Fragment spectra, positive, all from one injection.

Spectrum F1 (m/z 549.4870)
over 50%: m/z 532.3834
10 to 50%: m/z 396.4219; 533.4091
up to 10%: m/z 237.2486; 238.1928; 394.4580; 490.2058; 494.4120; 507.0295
The ion is C35H65O4+. This scan alone may not settle the call. Some main peaks are unassigned, so the spectrum may be mixed. It comes off at 2311 s.

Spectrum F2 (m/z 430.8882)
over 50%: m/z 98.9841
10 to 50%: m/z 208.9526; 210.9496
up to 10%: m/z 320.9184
Likely inorganic or metal-containing ion. Estimated probability 0.80. It comes off at 2359 s.

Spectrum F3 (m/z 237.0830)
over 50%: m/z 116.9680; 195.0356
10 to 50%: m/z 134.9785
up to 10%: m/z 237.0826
Reads as calcium adduct ion (CaC8H21O3S+). Estimated probability 0.93. It comes off at 2302 s.

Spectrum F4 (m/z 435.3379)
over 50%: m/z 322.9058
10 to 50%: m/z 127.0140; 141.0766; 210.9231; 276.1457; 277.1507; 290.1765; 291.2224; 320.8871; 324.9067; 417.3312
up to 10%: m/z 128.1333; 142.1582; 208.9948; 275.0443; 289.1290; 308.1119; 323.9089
Small ions: 142.1582 C9H20N+, 141.0766 C5H9N4O+. It comes off at 2302 s.

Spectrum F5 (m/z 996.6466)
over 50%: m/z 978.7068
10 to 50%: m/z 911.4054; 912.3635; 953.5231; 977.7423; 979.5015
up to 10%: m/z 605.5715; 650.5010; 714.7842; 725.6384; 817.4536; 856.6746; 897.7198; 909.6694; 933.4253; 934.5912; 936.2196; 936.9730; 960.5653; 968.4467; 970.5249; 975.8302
Best ion formula, uncertain: C50H94NO18+. This ion alone may not settle the call. Some main peaks are unassigned, so the spectrum may be mixed. It comes off at 2324 s.

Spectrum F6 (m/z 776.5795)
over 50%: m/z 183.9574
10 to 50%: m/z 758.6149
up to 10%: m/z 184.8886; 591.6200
Best ion formula, uncertain: C42H83NO9P+. This scan alone may not settle the call. It comes off at 2310 s.

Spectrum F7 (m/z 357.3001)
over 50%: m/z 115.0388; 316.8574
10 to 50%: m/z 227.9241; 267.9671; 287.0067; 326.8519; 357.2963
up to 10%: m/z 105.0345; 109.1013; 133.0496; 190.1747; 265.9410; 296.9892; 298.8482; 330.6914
Best ion formula, uncertain: C21H41O4+. Some main peaks are unassigned, so the spectrum may be mixed. It comes off at 2386 s.

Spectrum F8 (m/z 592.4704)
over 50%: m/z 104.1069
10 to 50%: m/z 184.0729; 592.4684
Ion C32H67NO6P+, likely [M+H]+ of C32H66NO6P; structure open. Estimated probability 0.98. It comes off at 2332 s.
Annotated peaks: 592.4684 C32H67NO6P+ (precursor); 184.0729 C5H15NO4P+; 104.1069 C5H14NO+

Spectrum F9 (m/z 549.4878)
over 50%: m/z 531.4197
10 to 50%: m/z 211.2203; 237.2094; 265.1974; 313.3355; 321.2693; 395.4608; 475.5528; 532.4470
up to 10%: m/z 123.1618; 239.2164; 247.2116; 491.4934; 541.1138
The ion is C35H65O4+. This scan alone may not settle the call. It comes off at 2370 s.

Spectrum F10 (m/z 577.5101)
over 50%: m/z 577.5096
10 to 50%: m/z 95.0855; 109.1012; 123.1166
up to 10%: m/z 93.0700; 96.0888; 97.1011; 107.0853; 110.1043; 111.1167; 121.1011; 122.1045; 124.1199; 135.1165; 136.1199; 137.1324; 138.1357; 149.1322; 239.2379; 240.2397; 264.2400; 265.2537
Small ions: 149.1322 C11H17+, 137.1324 C10H17+, 135.1165 C10H15+, 123.1166 C9H15+, 121.1011 C9H13+, 111.1167 C8H15+, 109.1012 C8H13+, 107.0853 C8H11+, 97.1011 C7H13+, 95.0855 C7H11+, 93.0700 C7H9+. It comes off at 2370 s.

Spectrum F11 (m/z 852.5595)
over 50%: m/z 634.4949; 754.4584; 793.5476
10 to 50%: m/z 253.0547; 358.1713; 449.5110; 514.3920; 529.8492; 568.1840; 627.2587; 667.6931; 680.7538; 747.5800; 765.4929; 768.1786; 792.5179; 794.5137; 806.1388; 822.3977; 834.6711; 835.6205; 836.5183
Best ion formula, uncertain: C48H79NNaO10+. This ion alone may not settle the call. Estimated probability 0.52. It comes off at 2382 s.
Annotated peaks: 794.5137 C45H73NNaO9+ loss of C3H6O; 792.5179 C46H73NaO9+•; 754.4584 C42H67NaO10+•; 747.5800 C45H79O8+; 358.1713 C13H28NO10+; 253.0547 C8H13O9+

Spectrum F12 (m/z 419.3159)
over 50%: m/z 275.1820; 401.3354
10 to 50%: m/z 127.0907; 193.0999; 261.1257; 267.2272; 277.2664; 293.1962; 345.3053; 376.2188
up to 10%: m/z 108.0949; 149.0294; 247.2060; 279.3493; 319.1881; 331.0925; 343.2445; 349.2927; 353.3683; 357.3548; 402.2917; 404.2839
Best ion formula, uncertain: C26H43O4+. This scan alone may not settle the call. It comes off at 2344 s.

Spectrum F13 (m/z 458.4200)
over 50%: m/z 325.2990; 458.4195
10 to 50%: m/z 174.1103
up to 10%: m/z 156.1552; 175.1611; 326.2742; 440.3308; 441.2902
Ion C27H56NO4+, likely [M+H]+ of C27H55NO4; structure open. Class: Fatty Acyls. This scan alone may not settle the call. Estimated probability 0.88. It comes off at 2358 s.

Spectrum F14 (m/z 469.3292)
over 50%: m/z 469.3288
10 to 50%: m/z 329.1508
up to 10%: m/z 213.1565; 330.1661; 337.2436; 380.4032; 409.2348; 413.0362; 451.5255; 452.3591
The ion is C28H46NaO4+. This scan alone may not settle the call. It comes off at 2380 s.

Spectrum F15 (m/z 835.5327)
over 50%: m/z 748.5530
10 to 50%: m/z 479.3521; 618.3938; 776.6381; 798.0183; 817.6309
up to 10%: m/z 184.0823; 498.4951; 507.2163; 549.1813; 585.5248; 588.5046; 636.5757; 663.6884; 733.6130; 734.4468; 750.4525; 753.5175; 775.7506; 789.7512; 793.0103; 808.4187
Best ion formula, uncertain: C43H80O13P+. It comes off at 2340 s.

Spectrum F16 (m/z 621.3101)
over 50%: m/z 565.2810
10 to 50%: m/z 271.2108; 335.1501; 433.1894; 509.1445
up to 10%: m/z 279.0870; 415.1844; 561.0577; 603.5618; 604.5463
Ion C33H51O7P2+, likely [M+H]+ of C33H50O7P2; structure open. Class: Benzene and substituted derivatives. This scan alone may not settle the call. Estimated probability 0.89. It comes off at 2332 s.
Chance of each structure for C33H50O7P2 [M+H]+: CC(C)(C)c1ccc(OP2OCC3(CO2)COP(=O)(Oc2ccc(C(C)(C)C)cc2C(C)(C)C)OC3)c(C(C)(C)C)c1 (29%); CC(C)(C)c1ccc(OP2(=O)OCC3(CO2)COP(=O)(c2ccc(C(C)(C)C)cc2C(C)(C)C)OC3)c(C(C)(C)C)c1 (in silico) (3%); none of these (68%)
Annotated peaks: 565.2810 C30H47O6P2+ loss of C3H4O; 433.1894 C20H35O6P2+

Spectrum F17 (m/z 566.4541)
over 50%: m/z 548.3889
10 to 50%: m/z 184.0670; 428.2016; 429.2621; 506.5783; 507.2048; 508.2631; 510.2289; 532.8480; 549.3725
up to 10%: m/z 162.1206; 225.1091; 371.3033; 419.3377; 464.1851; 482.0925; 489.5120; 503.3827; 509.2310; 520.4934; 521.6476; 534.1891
The ion is C30H65NO6P+. This scan alone may not settle the call. Some main peaks are unassigned, so the spectrum may be mixed. It comes off at 2359 s.

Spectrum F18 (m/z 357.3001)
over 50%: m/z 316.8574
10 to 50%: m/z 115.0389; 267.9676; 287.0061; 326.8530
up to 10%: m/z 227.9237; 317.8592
Best ion formula, uncertain: C21H41O4+. It comes off at 2320 s.

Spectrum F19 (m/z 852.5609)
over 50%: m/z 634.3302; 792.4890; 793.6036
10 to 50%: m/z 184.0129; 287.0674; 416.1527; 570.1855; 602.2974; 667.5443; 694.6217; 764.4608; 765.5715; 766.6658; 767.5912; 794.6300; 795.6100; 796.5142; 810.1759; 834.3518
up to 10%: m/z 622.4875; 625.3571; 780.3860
Best ion formula, uncertain: C43H83NO13P+. This ion alone may not settle the call. Some main peaks are unassigned, so the spectrum may be mixed. It comes off at 2320 s.

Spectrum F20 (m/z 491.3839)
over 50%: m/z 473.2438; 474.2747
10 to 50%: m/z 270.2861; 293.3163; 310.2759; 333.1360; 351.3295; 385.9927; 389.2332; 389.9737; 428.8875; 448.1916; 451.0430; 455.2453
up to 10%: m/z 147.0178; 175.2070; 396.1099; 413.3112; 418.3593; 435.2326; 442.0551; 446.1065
Best ion formula, uncertain: C29H51N2O4+. This scan alone may not settle the call. Some main peaks are unassigned, so the spectrum may be mixed. It comes off at 2335 s.

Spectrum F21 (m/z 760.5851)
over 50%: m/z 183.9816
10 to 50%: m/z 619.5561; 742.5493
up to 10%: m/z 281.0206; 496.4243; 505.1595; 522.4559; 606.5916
The ion is C42H83NO8P+. Some main peaks are unassigned, so the spectrum may be mixed. It comes off at 2318 s.

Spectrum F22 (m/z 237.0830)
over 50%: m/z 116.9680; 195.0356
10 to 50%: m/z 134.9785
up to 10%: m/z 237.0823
Reads as calcium adduct ion (CaC8H21O3S+). Estimated probability 0.93. It comes off at 2368 s.

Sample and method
Sample origin: Homo sapiens
Acquired on: LTQ Orbitrap Velos
Method: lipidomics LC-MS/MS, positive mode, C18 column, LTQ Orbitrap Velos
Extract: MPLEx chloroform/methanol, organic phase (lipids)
Material: cultured lung cells, lipid extract
Time: 36 h
Strain: Calu-3
Treatment: pandemic H1N1 influenza virus (Cal04)
Title: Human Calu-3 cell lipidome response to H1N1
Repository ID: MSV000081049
